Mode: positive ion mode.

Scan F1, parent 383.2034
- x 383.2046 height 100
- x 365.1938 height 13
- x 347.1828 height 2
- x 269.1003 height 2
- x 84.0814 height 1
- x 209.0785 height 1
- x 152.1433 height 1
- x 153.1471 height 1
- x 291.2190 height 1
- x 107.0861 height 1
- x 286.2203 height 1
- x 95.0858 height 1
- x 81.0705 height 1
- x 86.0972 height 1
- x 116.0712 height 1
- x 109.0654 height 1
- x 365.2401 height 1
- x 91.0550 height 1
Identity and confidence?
Precursor loses H2O to 365.1938, 2 H2O to 347.1828. Low-mass fragments fit 152.1433 C10H18N+, 116.0712 C5H10NO2+, 109.0654 C7H9O+, 107.0861 C8H11+, 95.0858 C7H11+, 91.0550 C7H7+, 86.0972 C5H12N+, 84.0814 C5H10N+, 81.0705 C6H9+. It comes off at 5.3 min.

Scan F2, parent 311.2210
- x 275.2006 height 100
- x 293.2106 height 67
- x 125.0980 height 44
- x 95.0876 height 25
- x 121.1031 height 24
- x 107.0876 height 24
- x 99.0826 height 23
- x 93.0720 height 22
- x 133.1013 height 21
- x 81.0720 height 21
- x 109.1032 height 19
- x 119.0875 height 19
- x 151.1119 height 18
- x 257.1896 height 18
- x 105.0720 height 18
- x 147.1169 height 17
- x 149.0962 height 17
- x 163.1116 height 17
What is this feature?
The ion is C18H31O4+. It comes off at 5.3 min.

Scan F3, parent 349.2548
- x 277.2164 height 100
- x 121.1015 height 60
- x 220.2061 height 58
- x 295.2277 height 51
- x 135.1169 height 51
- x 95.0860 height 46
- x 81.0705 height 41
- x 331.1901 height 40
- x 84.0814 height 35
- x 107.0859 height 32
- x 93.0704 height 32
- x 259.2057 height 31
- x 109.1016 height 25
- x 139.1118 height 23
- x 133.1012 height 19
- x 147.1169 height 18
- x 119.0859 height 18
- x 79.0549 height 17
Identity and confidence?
Low-mass fragments fit 147.1169 C11H15+, 139.1118 C9H15O+, 135.1169 C10H15+, 133.1012 C10H13+, 121.1015 C9H13+, 119.0859 C9H11+, 109.1016 C8H13+, 107.0859 C8H11+, 95.0860 C7H11+, 93.0704 C7H9+, 84.0814 C5H10N+, 81.0705 C6H9+, 79.0549 C6H7+. It comes off at 5.2 min.

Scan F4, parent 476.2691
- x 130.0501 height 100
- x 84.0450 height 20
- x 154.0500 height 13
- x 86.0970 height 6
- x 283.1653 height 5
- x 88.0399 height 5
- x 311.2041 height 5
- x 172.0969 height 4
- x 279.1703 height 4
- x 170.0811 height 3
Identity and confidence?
Low-mass fragments fit 154.0500 C7H8NO3+, 130.0501 C5H8NO3+, 86.0970 C5H12N+, 84.0450 C4H6NO+. It comes off at 5.3 min.

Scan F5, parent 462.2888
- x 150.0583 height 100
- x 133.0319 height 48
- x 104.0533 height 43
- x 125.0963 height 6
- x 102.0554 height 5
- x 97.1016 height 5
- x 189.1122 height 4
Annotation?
Best ion formula, uncertain: C23H44NO6S+. It comes off at 5.1 min.
Annotated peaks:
  97.1016 C7H13+
  102.0554 C4H8NO2+
  104.0533 C4H10NS+
  125.0963 C8H13O+
  133.0319 C5H9O2S+
  150.0583 C5H12NO2S+
  189.1122 C9H17O4+

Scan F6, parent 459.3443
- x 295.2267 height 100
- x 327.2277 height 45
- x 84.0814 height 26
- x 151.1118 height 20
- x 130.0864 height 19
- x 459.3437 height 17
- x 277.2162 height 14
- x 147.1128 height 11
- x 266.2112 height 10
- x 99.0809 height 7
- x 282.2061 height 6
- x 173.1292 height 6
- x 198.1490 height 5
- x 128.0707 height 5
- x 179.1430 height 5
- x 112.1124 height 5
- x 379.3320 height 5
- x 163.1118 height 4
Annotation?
Best ion formula, uncertain: C24H47N2O6+. This scan alone may not settle the call. It comes off at 5.3 min.
Annotated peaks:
  84.0814 C5H10N+
  99.0809 C6H11O+
  112.1124 C7H14N+
  128.0707 C6H10NO2+
  130.0864 C6H12NO2+
  147.1128 C6H15N2O2+
  151.1118 C10H15O+
  163.1118 C11H15O+
  173.1292 C8H17N2O2+
  179.1430 C12H19O+
  198.1490 C11H20NO2+
  266.2112 C16H28NO2+
  282.2061 C16H28NO3+
  295.2267 C18H31O3+
  327.2277 C17H31N2O4+
  379.3320 C23H43N2O2+
  459.3437 C24H47N2O6+ precursor

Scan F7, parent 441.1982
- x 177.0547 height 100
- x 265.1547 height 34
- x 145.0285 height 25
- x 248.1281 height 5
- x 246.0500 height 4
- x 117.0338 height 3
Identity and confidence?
Candidate ion formulas, none certain: C19H29N4O8+ 0.36. It comes off at 5.2 min.

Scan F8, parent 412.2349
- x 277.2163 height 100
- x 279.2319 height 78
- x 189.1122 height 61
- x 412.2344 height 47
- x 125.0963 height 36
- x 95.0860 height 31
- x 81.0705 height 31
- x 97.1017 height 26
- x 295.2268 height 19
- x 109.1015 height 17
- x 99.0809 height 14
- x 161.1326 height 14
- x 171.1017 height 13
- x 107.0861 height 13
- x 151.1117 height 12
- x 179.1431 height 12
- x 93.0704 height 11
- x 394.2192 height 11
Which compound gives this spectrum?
Best ion formula, uncertain: C18H38NO7S+. It comes off at 5.4 min.
Annotated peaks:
  81.0705 C6H9+
  93.0704 C7H9+
  95.0860 C7H11+
  97.1017 C7H13+
  99.0809 C6H11O+
  107.0861 C8H11+
  109.1015 C8H13+
  125.0963 C8H13O+
  151.1117 C10H15O+
  161.1326 C12H17+
  171.1017 C9H15O3+
  179.1431 C12H19O+
  189.1122 C9H17O4+
  412.2344 C18H38NO7S+ precursor

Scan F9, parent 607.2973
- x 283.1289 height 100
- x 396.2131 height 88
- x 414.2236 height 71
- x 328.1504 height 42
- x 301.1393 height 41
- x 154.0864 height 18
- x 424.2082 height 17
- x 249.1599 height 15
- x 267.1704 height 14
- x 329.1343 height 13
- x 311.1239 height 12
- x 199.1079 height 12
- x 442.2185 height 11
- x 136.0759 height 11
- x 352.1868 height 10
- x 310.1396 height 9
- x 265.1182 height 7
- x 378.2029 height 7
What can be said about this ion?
Low-mass fragments fit 154.0864 C8H12NO2+, 136.0759 C8H10NO+. Candidate ion formulas, none certain: C29H43N4O10+ 0.20. It comes off at 5.5 min.

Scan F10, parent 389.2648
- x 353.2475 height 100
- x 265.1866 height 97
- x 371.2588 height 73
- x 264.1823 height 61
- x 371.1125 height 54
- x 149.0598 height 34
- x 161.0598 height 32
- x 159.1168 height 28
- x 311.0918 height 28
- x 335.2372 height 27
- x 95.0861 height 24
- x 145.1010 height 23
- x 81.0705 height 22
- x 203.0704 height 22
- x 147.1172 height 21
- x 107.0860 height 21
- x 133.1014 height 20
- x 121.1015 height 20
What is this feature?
Low-mass fragments fit 159.1168 C12H15+, 147.1172 C11H15+, 145.1010 C11H13+, 133.1014 C10H13+, 121.1015 C9H13+, 107.0860 C8H11+, 95.0861 C7H11+, 81.0705 C6H9+. It comes off at 5.4 min.

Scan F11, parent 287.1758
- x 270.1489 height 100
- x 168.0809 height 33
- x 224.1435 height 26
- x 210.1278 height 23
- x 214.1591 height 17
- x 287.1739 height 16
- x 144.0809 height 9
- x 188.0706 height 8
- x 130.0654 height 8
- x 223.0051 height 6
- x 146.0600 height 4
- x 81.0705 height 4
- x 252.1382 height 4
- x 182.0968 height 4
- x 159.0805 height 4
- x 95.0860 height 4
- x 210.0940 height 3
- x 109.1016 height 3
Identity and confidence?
Likely CCCCCC1NC(C(=O)O)Cc2c1[nH]c1ccccc21 (C17H22N2O2, [M+H]+). It comes off at 5.2 min.
Structure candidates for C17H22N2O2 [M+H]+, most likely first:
  CCCCCC1NC(C(=O)O)Cc2c1[nH]c1ccccc21 0.70
  not listed 0.30
Annotated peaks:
  81.0705 C6H9+
  130.0654 C9H8N+ indolylmethyl (quinolinium)
  144.0809 C10H10N+
  146.0600 C9H8NO+
  168.0809 C12H10N+
  188.0706 C11H10NO2+
  210.1278 C15H16N+
  214.1591 C15H20N+
  224.1435 C16H18N+
  270.1489 C17H20NO2+
  287.1739 C17H23N2O2+ precursor

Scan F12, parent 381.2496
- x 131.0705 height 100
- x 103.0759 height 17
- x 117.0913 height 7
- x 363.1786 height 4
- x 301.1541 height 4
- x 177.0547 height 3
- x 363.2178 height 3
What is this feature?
Best ion formula, uncertain: C18H37O8+. It comes off at 5.5 min.
Structure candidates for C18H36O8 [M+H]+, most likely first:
  CC(O)COC(C)COC(C)COC(C)COC(C)COC(C)C(=O)O (in silico) 0.13
  not listed 0.87
Annotated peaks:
  103.0759 C5H11O2+
  117.0913 C6H13O2+
  131.0705 C6H11O3+

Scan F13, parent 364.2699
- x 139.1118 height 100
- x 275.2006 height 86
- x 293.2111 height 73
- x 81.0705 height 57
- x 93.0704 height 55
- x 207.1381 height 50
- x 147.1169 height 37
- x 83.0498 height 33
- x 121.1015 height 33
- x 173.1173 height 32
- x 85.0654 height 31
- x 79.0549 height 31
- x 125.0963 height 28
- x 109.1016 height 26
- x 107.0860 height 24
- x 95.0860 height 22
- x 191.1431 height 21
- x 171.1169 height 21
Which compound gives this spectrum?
A weak lead: FA 18:1;O4, C18H34O6, [M+NH4]+. It comes off at 5.4 min.
Annotated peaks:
  79.0549 C6H7+
  81.0705 C6H9+
  83.0498 C5H7O+
  85.0654 C5H9O+
  93.0704 C7H9+
  95.0860 C7H11+
  107.0860 C8H11+
  109.1016 C8H13+
  121.1015 C9H13+
  125.0963 C8H13O+
  139.1118 C9H15O+
  147.1169 C11H15+
  171.1169 C13H15+
  173.1173 C9H17O3+
  191.1431 C13H19O+
  275.2006 C18H27O2+
  293.2111 C18H29O3+

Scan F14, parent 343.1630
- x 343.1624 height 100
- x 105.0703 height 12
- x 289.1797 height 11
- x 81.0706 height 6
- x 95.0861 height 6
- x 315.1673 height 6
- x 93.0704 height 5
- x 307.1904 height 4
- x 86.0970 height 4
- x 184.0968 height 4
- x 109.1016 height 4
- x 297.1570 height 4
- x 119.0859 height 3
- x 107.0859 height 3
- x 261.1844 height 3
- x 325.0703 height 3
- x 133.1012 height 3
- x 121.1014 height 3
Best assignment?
C17H24N2NaO4+; most likely C17H24N2O4 as [M+Na]+. No structure assigned. This ion alone may not settle the call. It comes off at 5.3 min.
Annotated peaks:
  81.0706 C6H9+
  86.0970 C5H12N+
  93.0704 C7H9+
  95.0861 C7H11+
  105.0703 C8H9+
  107.0859 C8H11+
  109.1016 C8H13+
  119.0859 C9H11+
  121.1014 C9H13+
  133.1012 C10H13+
  184.0968 C9H14NO3+
  297.1570 C16H22N2NaO2+
  315.1673 C16H24N2NaO3+
  343.1624 C17H24N2NaO4+ precursor

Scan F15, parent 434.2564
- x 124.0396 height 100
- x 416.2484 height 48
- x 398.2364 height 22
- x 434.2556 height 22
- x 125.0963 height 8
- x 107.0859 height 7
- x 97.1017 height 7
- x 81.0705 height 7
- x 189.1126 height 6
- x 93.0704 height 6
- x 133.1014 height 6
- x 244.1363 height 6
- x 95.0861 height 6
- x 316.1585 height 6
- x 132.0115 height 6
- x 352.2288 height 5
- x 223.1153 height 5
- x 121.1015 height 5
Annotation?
C21H40NO6S+; most likely C21H39NO6S as [M+H]+. No structure assigned. It comes off at 5.4 min.
Annotated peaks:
  81.0705 C6H9+
  93.0704 C7H9+
  95.0861 C7H11+
  97.1017 C7H13+
  107.0859 C8H11+
  121.1015 C9H13+
  124.0396 C6H6NO2+
  125.0963 C8H13O+
  132.0115 C4H6NO2S+
  133.1014 C10H13+
  189.1126 C9H17O4+
  223.1153 C13H19OS+
  244.1363 C12H22NO2S+
  316.1585 C15H26NO4S+
  398.2364 C21H36NO4S+
  416.2484 C21H38NO5S+
  434.2556 C21H40NO6S+ precursor

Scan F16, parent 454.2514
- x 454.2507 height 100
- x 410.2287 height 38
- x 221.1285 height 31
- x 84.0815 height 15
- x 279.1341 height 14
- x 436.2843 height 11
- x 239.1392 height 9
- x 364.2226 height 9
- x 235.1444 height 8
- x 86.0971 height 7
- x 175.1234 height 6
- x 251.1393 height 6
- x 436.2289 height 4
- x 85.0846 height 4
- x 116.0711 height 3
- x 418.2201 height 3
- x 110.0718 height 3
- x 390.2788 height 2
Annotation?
Low-mass fragments fit 116.0711 C5H10NO2+, 86.0971 C5H12N+, 84.0815 C5H10N+. It comes off at 5.1 min.

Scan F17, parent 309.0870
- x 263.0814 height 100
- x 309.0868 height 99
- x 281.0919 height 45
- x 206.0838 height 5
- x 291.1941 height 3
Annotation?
Likely Flazin, O=C(O)c1cc2c([nH]c3ccccc32)c(-c2ccc(CO)o2)n1 (C17H12N2O4, [M+H]+). It comes off at 5.4 min.
Structure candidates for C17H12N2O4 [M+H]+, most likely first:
  Flazin, O=C(O)c1cc2c([nH]c3ccccc32)c(-c2ccc(CO)o2)n1 0.76
  not listed 0.24
Annotated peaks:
  263.0814 C16H11N2O2+
  281.0919 C16H13N2O3+
  309.0868 C17H13N2O4+ precursor

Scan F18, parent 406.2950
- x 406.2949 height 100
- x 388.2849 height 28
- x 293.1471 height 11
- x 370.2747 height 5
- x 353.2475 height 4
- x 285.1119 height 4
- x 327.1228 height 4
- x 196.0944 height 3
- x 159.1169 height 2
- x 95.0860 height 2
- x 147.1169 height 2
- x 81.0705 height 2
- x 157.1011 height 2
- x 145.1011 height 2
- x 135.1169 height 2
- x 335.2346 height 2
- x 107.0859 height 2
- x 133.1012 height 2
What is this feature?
C24H40NO4+; most likely C24H39NO4 as [M+H]+. No structure assigned. Likely class: Steroids and steroid derivatives. It comes off at 5.4 min.
Structure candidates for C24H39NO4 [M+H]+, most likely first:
  CC(CCC(=O)O)C1CCC2C3C(=NO)CC4CC(O)CCC4(C)C3CCC12C 0.13
  CC(CCC(=O)O)C1CCC2C3NC(=O)CC4CC(O)CCC4(C)C3CCC12C 0.10
  CC(CCC(=O)O)C1CCC2C3CCC4CC(O)CCC4(C)C3CC(=O)NC12C 0.06
  CC(CCC(=O)O)C1CCC2C3C(N)C(=O)C4CC(O)CCC4(C)C3CCC12C (in silico) 0.06
  CC(CCC(=O)O)C1CCC2C1(C)CCC1C3(C)CCC(O)CC3CC(=O)C12N 0.04
  not listed 0.61
Annotated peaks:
  81.0705 C6H9+
  95.0860 C7H11+
  107.0859 C8H11+
  133.1012 C10H13+
  135.1169 C10H15+
  145.1011 C11H13+
  147.1169 C11H15+
  157.1011 C12H13+
  159.1169 C12H15+
  353.2475 C24H33O2+
  370.2747 C24H36NO2+
  388.2849 C24H38NO3+
  406.2949 C24H40NO4+ precursor

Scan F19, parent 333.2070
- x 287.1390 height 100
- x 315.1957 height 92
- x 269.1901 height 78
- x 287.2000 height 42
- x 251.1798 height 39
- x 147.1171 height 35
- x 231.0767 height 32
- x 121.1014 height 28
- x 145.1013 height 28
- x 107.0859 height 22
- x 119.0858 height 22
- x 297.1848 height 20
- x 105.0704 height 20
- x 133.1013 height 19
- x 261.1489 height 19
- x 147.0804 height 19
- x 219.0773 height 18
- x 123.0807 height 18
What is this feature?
Precursor loses H2O to 315.1957. Low-mass fragments fit 147.1171 C11H15+, 145.1013 C11H13+, 133.1013 C10H13+, 123.0807 C8H11O+, 121.1014 C9H13+, 119.0858 C9H11+, 107.0859 C8H11+, 105.0704 C8H9+. It comes off at 5.3 min.

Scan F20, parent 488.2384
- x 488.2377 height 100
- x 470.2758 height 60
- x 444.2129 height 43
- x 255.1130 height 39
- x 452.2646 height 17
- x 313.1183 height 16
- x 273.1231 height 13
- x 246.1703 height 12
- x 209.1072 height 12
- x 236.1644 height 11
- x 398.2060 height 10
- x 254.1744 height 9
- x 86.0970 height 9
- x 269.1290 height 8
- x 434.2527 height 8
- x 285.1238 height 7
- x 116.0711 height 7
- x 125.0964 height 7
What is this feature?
Low-mass fragments fit 125.0964 C8H13O+, 116.0711 C5H10NO2+, 86.0970 C5H12N+. It comes off at 5.2 min.

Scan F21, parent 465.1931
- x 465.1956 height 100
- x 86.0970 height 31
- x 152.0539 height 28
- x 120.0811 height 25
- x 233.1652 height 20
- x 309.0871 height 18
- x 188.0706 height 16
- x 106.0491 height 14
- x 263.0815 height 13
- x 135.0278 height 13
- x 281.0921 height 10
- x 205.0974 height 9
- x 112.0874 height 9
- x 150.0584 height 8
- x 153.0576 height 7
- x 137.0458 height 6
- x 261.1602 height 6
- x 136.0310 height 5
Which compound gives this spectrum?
Low-mass fragments fit 137.0458 C5H5N4O+, 120.0811 C8H10N+, 86.0970 C5H12N+. It comes off at 5.1 min.

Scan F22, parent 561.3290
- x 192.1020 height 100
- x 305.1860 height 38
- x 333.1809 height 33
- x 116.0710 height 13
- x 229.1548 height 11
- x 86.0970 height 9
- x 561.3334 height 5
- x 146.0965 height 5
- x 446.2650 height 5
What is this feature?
Best ion formula, uncertain: C29H45N4O7+. It comes off at 5.2 min.
Annotated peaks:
  86.0970 C5H12N+
  116.0710 C5H10NO2+
  146.0965 C10H12N+
  192.1020 C11H14NO2+
  229.1548 C11H21N2O3+
  305.1860 C17H25N2O3+
  333.1809 C18H25N2O4+
  446.2650 C24H36N3O5+
  561.3334 C29H45N4O7+ precursor

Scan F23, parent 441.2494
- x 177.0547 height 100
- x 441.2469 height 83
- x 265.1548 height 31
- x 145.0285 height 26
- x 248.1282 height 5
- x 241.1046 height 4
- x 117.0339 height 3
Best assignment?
Candidate ion formulas, none certain: C24H33N4O4+ 0.65. The first would be C24H32N4O4 as [M+H]+. Under C24H33N4O4+: fragment formulas: 265.1548 C14H21N2O3+, 248.1282 C14H18NO3+, 177.0547 C10H9O3+, 145.0285 C9H5O2+. It comes off at 5.2 min.

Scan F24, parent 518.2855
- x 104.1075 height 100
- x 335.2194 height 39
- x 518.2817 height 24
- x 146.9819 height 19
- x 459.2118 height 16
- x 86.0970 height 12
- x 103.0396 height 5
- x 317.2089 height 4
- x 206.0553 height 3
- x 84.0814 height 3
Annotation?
C23H46NNaO8P+; most likely C23H46NO8P as [M+Na]+. No structure assigned. Likely class: Glycerophospholipids. It comes off at 5.5 min.
Annotated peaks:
  86.0970 C5H12N+
  103.0396 C4H7O3+
  104.1075 C5H14NO+
  146.9819 C2H5NaO4P+
  335.2194 C18H32NaO4+
  459.2118 C20H37NaO8P+
  518.2817 C23H46NNaO8P+ precursor

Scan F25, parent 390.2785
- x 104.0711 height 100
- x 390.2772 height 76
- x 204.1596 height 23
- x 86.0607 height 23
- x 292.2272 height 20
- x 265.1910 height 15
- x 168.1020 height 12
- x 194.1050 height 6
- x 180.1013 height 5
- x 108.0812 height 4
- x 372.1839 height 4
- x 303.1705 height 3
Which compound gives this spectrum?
Low-mass fragments fit 104.0711 C4H10NO2+, 86.0607 C4H8NO+. It comes off at 5.5 min.

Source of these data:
Acquired on: Q Exactive
Preparation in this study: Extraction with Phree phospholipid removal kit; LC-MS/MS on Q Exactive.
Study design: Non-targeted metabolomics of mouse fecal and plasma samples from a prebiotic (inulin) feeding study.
Sample metadata: run type: pooled QC
Data set: Plasma and Fecal Samples
Keywords: metabolomics, plasma
